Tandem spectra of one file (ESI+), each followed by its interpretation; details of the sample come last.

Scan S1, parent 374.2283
Strong (above 40% of base peak) at m/z 86.096 [C5H12N+].
Medium (10-40%) at m/z 148.061 [C5H10NO4+]	199.180 [C11H23N2O+].
Weak (below 10%) at m/z 130.049 [C5H8NO3+]	227.175 [C12H23N2O2+]	261.144 [C11H21N2O5+].
Assignment: Tentatively Ile-Leu-Glu, CCC(C)C(N)C(=O)NC(CC(C)C)C(=O)NC(CCC(=O)O)C(=O)O or a related isomer (C17H31N3O6, [M+H]+). tR 2.9 min.
Candidates for C17H31N3O6 [M+H]+, with the chance of each: Ile-Ile-Glu, CCC(C)C(N)C(=O)NC(C(=O)NC(CCC(=O)O)C(=O)O)C(C)CC: 0.06 | Leu-Leu-Glu, CC(C)CC(N)C(=O)NC(CC(C)C)C(=O)NC(CCC(=O)O)C(=O)O: 0.06 | Ile-Leu-Glu, CCC(C)C(N)C(=O)NC(CC(C)C)C(=O)NC(CCC(=O)O)C(=O)O: 0.05 | other: 0.83

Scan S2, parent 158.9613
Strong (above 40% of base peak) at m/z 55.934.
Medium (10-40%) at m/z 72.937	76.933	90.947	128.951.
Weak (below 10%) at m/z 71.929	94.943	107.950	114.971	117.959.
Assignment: Likely inorganic or metal-containing ion. tR 2.9 min.

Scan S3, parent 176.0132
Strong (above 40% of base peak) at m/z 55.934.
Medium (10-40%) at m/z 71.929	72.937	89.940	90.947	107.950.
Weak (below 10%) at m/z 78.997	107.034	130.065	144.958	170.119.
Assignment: Likely inorganic or metal-containing ion. tR 2.9 min.

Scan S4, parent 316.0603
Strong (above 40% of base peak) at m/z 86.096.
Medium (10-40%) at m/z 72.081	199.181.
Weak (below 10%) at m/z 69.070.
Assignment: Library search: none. Candidate ion formulas, none certain: C11H14N3O6S+ 0.31. Fragments with one fitting formula: 86.096 C5H12N+, 72.081 C4H10N+. Often a marker: 86.096 (leucine or isoleucine immonium); isomers are possible. tR 2.9 min.

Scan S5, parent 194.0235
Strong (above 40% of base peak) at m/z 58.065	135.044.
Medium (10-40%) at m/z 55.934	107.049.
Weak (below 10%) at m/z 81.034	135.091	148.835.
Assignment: Likely iron adduct ion: FeC5H14O4+. This scan alone may not settle the call. tR 2.9 min.

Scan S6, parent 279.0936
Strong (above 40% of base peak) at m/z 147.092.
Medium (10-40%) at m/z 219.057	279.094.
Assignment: Ion formula probably C18H16OP+. Much of the strong signal is not assigned to this ion. tR 3.0 min.

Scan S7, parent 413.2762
Strong (above 40% of base peak) at m/z 70.065 [C4H8N+]	187.108 [C8H15N2O3+].
Medium (10-40%) at m/z 86.096 [C5H12N+].
Weak (below 10%) at m/z 199.180 [C11H23N2O+].
Assignment: Tentatively CCC(C)C(NC(=O)C(N)CC(C)C)C(=O)N1CCCC1C(=O)NC(C)C(=O)O or a related isomer (C20H36N4O5, [M+H]+). Class: Polypeptides. tR 3.0 min.
Candidates for C20H36N4O5 [M+H]+, with the chance of each: CCC(C)C(NC(=O)C(N)CC(C)C)C(=O)N1CCCC1C(=O)NC(C)C(=O)O: 0.18 | CCC(C)C(N)C(=O)NC(C(=O)N1CCCC1C(=O)NC(C)C(=O)O)C(C)CC (in silico): 0.06 | other: 0.76

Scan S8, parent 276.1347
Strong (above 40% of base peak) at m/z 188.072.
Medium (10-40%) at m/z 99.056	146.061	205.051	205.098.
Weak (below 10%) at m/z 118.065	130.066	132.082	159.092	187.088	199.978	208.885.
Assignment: The ion is C14H18N3O3+. This scan alone may not settle the call. tR 3.0 min.

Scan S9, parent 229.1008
Strong (above 40% of base peak) at m/z 70.065 [C4H8N+]	125.072 [C6H9N2O+]	181.098.
Medium (10-40%) at m/z 153.103.
Weak (below 10%) at m/z 56.050 [C3H6N+]	84.045 [C4H6NO+]	154.983.
Assignment: C10H17N2O2S+; most likely C10H16N2O2S as [M+H]+. No structure assigned. This scan alone may not settle the call. tR 3.1 min.
Candidates for C10H16N2O2S [M+H]+, with the chance of each: cyclo(methionylpropyl), CSCCC1NC(=O)C2CCCN2C1=O: 0.25 | other: 0.75

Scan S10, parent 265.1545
Strong (above 40% of base peak) at m/z 72.080 [C4H10N+].
Medium (10-40%) at m/z 55.054 [C4H7+]	120.081 [C8H10N+].
Weak (below 10%) at m/z 166.087 [C9H12NO2+].
Assignment: Likely Valylphenylalanine, CC(C)C(N)C(=O)NC(Cc1ccccc1)C(=O)O or a close isomer (C14H20N2O3, [M+H]+). Class: Carboxylic acids and derivatives. tR 3.1 min.
Candidates for C14H20N2O3 [M+H]+, with the chance of each: Valylphenylalanine, CC(C)C(N)C(=O)NC(Cc1ccccc1)C(=O)O: 0.77 | other: 0.23

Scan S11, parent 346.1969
Strong (above 40% of base peak) at m/z 86.096 [C5H12N+]	201.123 [C9H17N2O3+].
Medium (10-40%) at m/z 72.080 [C4H10N+]	141.102 [C7H13N2O+]	187.107 [C8H15N2O3+].
Weak (below 10%) at m/z 88.039 [C3H6NO2+]	118.086 [C5H12NO2+]	138.091 [C8H12NO+]	156.102 [C8H14NO2+]	183.112 [C9H15N2O2+].
Assignment: Tentatively Asp-Leu-Val, CC(C)CC(NC(=O)C(N)CC(=O)O)C(=O)NC(C(=O)O)C(C)C or a related isomer (C15H27N3O6, [M+H]+). tR 3.3 min.
Candidates for C15H27N3O6 [M+H]+, with the chance of each: Asp-Leu-Val, CC(C)CC(NC(=O)C(N)CC(=O)O)C(=O)NC(C(=O)O)C(C)C: 0.08 | Asp-Ile-Val, CCC(C)C(NC(=O)C(N)CC(=O)O)C(=O)NC(C(=O)O)C(C)C: 0.07 | other: 0.85

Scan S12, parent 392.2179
Strong (above 40% of base peak) at m/z 70.065 [C4H8N+].
Medium (10-40%) at m/z 86.096 [C5H12N+]	183.150 [C10H19N2O+]	279.134 [C14H19N2O4+].
Weak (below 10%) at m/z 120.081 [C8H10N+]	149.023 [C8H5O3+]	150.027	181.098 [C9H13N2O2+]	211.144 [C11H19N2O2+].
Assignment: Tentatively Ile-Pro-Tyr, CCC(C)C(N)C(=O)N1CCCC1C(=O)NC(Cc1ccc(O)cc1)C(=O)O or a related isomer (C20H29N3O5, [M+H]+). Class: Carboxylic acids and derivatives. tR 3.3 min.
Candidates for C20H29N3O5 [M+H]+, with the chance of each: Ile-Pro-Tyr, CCC(C)C(N)C(=O)N1CCCC1C(=O)NC(Cc1ccc(O)cc1)C(=O)O: 0.29 | Leu-Pro-Tyr, CC(C)CC(N)C(=O)N1CCCC1C(=O)NC(Cc1ccc(O)cc1)C(=O)O: 0.15 | other: 0.56

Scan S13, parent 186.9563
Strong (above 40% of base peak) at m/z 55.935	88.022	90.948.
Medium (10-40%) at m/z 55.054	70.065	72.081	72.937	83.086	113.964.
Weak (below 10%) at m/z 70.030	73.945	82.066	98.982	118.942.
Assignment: Likely inorganic or metal-containing ion. tR 3.3 min.

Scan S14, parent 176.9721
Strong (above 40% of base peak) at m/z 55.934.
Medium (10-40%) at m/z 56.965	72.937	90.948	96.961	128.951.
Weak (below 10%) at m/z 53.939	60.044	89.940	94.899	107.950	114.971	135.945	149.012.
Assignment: Likely inorganic or metal-containing ion. tR 3.3 min.

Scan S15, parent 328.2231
Strong (above 40% of base peak) at m/z 70.065 [C4H8N+]	215.139 [C10H19N2O3+].
Medium (10-40%) at m/z 86.096 [C5H12N+]	229.155 [C11H21N2O3+].
Weak (below 10%) at m/z 63.091	72.081 [C4H10N+]	98.852	101.975	187.837.
Assignment: Tentatively CCC(C)C(NC(=O)C1CCCN1C(=O)C(N)C(C)C)C(=O)O or a related isomer (C16H29N3O4, [M+H]+). tR 3.3 min.
Candidates for C16H29N3O4 [M+H]+, with the chance of each: Ile-Pro-Val, CCC(C)C(N)C(=O)N1CCCC1C(=O)NC(C(=O)O)C(C)C: 0.28 | Leu-Pro-Val, CC(C)CC(N)C(=O)N1CCCC1C(=O)NC(C(=O)O)C(C)C: 0.10 | CCC(C)C(NC(=O)C1CCCN1C(=O)C(N)C(C)C)C(=O)O: 0.03 | other: 0.59

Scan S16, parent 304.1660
Strong (above 40% of base peak) at m/z 144.081 [C10H10N+]	159.092 [C10H11N2+].
Medium (10-40%) at m/z 72.080 [C4H10N+]	130.065 [C9H8N+]	132.081 [C9H10N+]	170.060 [C11H8NO+]	180.888	190.872	208.883	226.893.
Weak (below 10%) at m/z 70.065 [C4H8N+]	87.955	98.060 [C5H8NO+]	112.087 [C5H10N3+]	116.070 [C5H10NO2+]	231.924	287.138 [C16H19N2O3+].
Assignment: Likely tryptophylvaline, CC(C)C(NC(=O)C(N)Cc1c[nH]c2ccccc12)C(=O)O or a close isomer (C16H21N3O3, [M+H]+). Class: Carboxylic acids and derivatives. tR 3.4 min.
Candidates for C16H21N3O3 [M+H]+, with the chance of each: tryptophylvaline, CC(C)C(NC(=O)C(N)Cc1c[nH]c2ccccc12)C(=O)O: 0.72 | other: 0.28

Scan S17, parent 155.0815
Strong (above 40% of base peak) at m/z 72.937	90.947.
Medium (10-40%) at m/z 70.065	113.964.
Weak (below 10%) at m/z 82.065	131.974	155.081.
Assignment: Ion formula probably C7H11N2O2+. Much of the strong signal is not assigned to this ion. tR 3.4 min.

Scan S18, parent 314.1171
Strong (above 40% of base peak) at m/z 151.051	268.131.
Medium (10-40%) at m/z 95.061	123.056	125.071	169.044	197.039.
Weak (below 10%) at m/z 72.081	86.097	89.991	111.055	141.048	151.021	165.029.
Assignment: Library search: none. No formula scored well. Fragments with one fitting formula: 111.055 C5H7N2O+, 95.061 C5H7N2+, 86.097 C5H12N+, 72.081 C4H10N+. tR 3.4 min.

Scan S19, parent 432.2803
Strong (above 40% of base peak) at m/z 89.059 [C4H9O2+ from *CCOCCO]	133.086 [C6H13O3+ from *CCOCCOCCO].
Medium (10-40%) at m/z 177.112 [C8H17O4+ from *CCOCCOCCOCCO].
Weak (below 10%) at m/z 87.044 [C4H7O2+].
Assignment: Likely Nonaethylene glycol, OCCOCCOCCOCCOCCOCCOCCOCCOCCO (C18H38O10, [M+NH4]+). Class: Organooxygen compounds. tR 3.5 min.
Candidates for C18H38O10 [M+NH4]+, with the chance of each: Nonaethylene glycol, OCCOCCOCCOCCOCCOCCOCCOCCOCCO: 0.87 | other: 0.13

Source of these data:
Sample origin: Amycolatopsis japonicum
Acquired on: Orbitrap ID-X
Preparation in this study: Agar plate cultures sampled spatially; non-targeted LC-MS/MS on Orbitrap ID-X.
Setting: agar plate
Dataset: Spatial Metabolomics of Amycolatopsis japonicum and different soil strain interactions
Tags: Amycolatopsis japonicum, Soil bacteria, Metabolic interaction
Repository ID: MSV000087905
